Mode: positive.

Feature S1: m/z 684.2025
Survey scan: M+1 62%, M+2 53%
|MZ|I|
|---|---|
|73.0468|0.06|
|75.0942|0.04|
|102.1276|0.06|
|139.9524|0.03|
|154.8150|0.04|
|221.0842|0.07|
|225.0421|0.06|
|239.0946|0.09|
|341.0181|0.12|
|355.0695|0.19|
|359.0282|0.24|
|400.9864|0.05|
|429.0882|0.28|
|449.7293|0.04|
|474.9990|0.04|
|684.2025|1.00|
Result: Reads as siloxane background ion. Retention time: 1155 s. CE 21.

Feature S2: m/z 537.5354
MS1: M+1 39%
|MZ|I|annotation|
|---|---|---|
|72.0381|0.03||
|152.9705|0.03||
|281.2948|0.32|C18H37N2+|
|282.2791|0.48|C18H36NO+|
|283.2812|0.03||
|299.3056|0.43|C18H39N2O+|
|301.7670|0.03||
|519.5284|0.03||
|537.5350|1.00|C34H69N2O2+ (precursor)|
Result: [M+H]+ of C34H68N2O2; a weak lead is N-[2-(hexadecanoylamino)ethyl]hexadecanamide, CCCCCCCCCCCCCCCC(=O)NCCNC(=O)CCCCCCCCCCCCCCC or something close to it. Class: Fatty Acyls. Retention time: 1155 s. CE 21.
Chance of each structure for C34H68N2O2 [M+H]+: N-[2-(hexadecanoylamino)ethyl]hexadecanamide, CCCCCCCCCCCCCCCC(=O)NCCNC(=O)CCCCCCCCCCCCCCC 0.39; something else 0.61

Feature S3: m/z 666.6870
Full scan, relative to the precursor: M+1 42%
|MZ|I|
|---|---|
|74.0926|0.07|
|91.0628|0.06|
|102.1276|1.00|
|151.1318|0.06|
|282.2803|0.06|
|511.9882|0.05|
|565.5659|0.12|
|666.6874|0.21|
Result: Formula candidates: C42H88N3O2+ (score 0.36, explains 62%). Retention time: 1156 s. CE 21.

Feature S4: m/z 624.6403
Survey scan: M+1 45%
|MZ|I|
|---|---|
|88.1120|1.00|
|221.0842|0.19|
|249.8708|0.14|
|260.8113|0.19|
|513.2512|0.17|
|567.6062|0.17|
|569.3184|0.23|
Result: Formula candidates: C39H82N3O2+ (score 0.17, explains 40%). Retention time: 1156 s. CE 21.

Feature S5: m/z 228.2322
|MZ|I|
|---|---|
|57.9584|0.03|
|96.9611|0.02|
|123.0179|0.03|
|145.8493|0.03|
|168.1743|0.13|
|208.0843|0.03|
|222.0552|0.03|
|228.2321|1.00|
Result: Ion formula probably C14H30NO+. Retention time: 1156 s. CE 21.

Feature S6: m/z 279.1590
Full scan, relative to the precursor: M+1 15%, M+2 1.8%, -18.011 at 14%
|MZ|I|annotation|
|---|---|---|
|57.0699|0.06|C4H9+|
|71.0855|0.08|C5H11+|
|149.0233|1.00|C8H5O3+|
|167.0339|0.45|C8H7O4+|
|279.1585|0.06|C16H23O4+ (precursor)|
Result: [M+H]+ of C16H22O4; best candidate, uncertain: MEHP, CCCCC(CC)COC(=O)c1ccccc1C(=O)O. Class: Benzene and substituted derivatives. Retention time: 1157 s. CE 21.
Chance of each structure for C16H22O4 [M+H]+: MEHP, CCCCC(CC)COC(=O)c1ccccc1C(=O)O 0.67; Octyl hydrogen phthalate, CCCCCCCCOC(=O)c1ccccc1C(=O)O 0.04; something else 0.29

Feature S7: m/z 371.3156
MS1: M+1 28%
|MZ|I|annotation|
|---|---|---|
|71.0856|0.19|C5H11+|
|111.0441|0.34|C6H7O2+|
|124.9865|0.11||
|128.8916|0.10||
|129.0546|1.00|C6H9O3+|
|147.0651|0.43|C6H11O4+|
|225.9763|0.11||
|259.1904|0.18|C14H27O4+ (*OC(=O)CCCCC(=O)OCC(CC)CCCC)|
|285.0106|0.14||
|355.0699|0.18||
|371.3157|0.29|C22H43O4+ (precursor)|
Result: Likely Di(2-ethylhexyl) adipate, CCCCC(CC)COC(=O)CCCCC(=O)OCC(CC)CCCC (C22H42O4, [M+H]+). Class: Fatty Acyls. Retention time: 1157 s. CE 21.
Chance of each structure for C22H42O4 [M+H]+: Di(2-ethylhexyl) adipate, CCCCC(CC)COC(=O)CCCCC(=O)OCC(CC)CCCC 0.71; Dioctyl adipate, CCCCCCCCOC(=O)CCCCC(=O)OCCCCCCCC 0.07; something else 0.22

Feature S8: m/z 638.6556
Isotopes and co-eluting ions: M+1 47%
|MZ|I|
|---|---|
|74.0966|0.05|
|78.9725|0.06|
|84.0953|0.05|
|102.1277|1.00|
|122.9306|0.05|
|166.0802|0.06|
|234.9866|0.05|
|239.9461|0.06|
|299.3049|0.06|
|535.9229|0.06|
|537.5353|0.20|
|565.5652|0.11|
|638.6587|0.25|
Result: Formula candidates: C40H84N3O2+ (score 0.57, explains 58%). If C40H84N3O2+: fragment formulas: 565.5652 C36H73N2O2+, 537.5353 C34H69N2O2+, 299.3049 C18H39N2O+, 102.1277 C6H16N+, 74.0966 C4H12N+. Retention time: 1158 s. CE 21.

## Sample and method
Species: Homo sapiens; human cytomegalovirus
Instrument: Thermo Orbitrap Exploris 240
Preparation in this study: Cells scraped in cold 50% methanol, two chloroform extractions, dried under nitrogen, resuspended in chloroform:methanol:isopropanol 1:1:1. Reversed-phase Kinetex C18 LC, Orbitrap Exploris 240, positive mode.
Strain: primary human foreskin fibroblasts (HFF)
Time: 72 hours post infection
Treatment: HCMV infection with vehicle (water)
Material: cultured primary fibroblast cells
Method: positive mode, reversed phase C18
Data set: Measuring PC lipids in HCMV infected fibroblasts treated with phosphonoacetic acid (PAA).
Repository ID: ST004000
